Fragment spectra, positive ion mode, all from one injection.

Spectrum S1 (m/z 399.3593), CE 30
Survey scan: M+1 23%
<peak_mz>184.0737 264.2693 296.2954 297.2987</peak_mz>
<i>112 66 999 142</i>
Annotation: [M+H]+ of C23H46N2O3; probably pendecamaine, CCCCCCCCCCCCCCCC(=O)NCCC[N+](C)(C)CC(=O)[O-] or a near isomer. (p = 0.81). Observed at 384 s.
Ranked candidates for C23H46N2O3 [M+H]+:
  pendecamaine, CCCCCCCCCCCCCCCC(=O)NCCC[N+](C)(C)CC(=O)[O-] 81%
  something else 19%
Peaks:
  296.2954: C19H38NO+
  264.2693: C18H34N+

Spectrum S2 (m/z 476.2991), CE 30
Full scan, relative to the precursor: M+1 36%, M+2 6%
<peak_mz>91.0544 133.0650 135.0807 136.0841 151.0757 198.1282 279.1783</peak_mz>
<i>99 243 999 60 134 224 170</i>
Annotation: Tentative formulas, best first: C31H42NOS+ 0.55. Top candidate: [M+H]+ of C31H41NOS. Under C31H42NOS+: fragments: 279.1783 C17H27OS+, 198.1282 C14H16N+, 135.0807 C9H11O+, 133.0650 C9H9O+, 91.0544 C7H7+. Observed at 384 s.

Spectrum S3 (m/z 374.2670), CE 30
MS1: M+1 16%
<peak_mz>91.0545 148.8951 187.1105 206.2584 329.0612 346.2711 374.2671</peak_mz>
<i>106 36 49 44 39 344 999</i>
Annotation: Losses from the precursor: CO to 346.2711. Low-mass fragments fit 91.0545 C7H7+. Possible markers: 91.0545 (benzyl or tropylium). Observed at 384 s.

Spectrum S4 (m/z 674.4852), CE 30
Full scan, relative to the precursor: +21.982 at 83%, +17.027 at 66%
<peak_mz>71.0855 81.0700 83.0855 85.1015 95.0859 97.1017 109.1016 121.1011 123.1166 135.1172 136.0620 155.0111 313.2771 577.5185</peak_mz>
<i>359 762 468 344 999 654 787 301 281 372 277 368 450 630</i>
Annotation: Likely the lipid PA 34:2 (C37H69O8P, [M+H]+). What was isolated is the M+1 isotope of that ion. (p = 0.87). Observed at 387 s.

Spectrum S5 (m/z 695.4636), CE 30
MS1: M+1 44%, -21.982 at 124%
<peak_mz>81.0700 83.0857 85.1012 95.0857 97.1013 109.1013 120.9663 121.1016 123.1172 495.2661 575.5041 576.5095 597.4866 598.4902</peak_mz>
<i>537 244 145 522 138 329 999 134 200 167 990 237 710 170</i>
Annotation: Ion formula C37H69NaO8P+; adduct and structure open. Class: Glycerophospholipids. (p = 0.97). Observed at 387 s.
Peaks:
  597.4866: C37H66NaO4+
  123.1172: C9H15+
  121.1016: C9H13+
  109.1013: C8H13+
  97.1013: C7H13+
  95.0857: C7H11+
  85.1012: C6H13+
  83.0857: C6H11+
  81.0700: C6H9+

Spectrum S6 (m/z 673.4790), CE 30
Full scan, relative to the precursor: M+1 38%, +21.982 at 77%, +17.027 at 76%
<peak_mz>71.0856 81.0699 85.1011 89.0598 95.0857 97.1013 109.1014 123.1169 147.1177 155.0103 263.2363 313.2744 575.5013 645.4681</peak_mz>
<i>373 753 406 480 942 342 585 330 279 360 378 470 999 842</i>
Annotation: Ion formula C37H70O8P+; adduct and structure open. Class: Glycerophospholipids. (p = 0.99). Observed at 388 s.
Peaks:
  313.2744: C19H37O3+
  155.0103: C3H8O5P+
  147.1177: C11H15+
  123.1169: C9H15+
  109.1014: C8H13+
  97.1013: C7H13+
  95.0857: C7H11+
  85.1011: C6H13+
  81.0699: C6H9+
  71.0856: C5H11+

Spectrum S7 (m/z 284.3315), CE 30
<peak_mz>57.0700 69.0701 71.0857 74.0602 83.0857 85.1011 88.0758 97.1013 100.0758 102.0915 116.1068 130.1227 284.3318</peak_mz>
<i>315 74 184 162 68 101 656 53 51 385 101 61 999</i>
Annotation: Best ion formula, uncertain: C19H42N+. The spectrum may be mixed. Observed at 389 s.

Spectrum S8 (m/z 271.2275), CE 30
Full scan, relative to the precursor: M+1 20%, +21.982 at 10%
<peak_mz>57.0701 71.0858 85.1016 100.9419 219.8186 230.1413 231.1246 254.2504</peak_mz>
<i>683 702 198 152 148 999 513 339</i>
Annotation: Best ion formula, uncertain: C16H31O3+. This spectrum alone may not be enough to confirm it. Observed at 389 s.

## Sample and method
Source: Staphylococcus xylosus
Acquired on: Thermo Orbitrap Exploris 120
Strain: isolate E63
Treatment: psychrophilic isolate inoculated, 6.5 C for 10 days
Material: sterilized milk culture
Method: positive ion mode
Group: psychrophile
Sample: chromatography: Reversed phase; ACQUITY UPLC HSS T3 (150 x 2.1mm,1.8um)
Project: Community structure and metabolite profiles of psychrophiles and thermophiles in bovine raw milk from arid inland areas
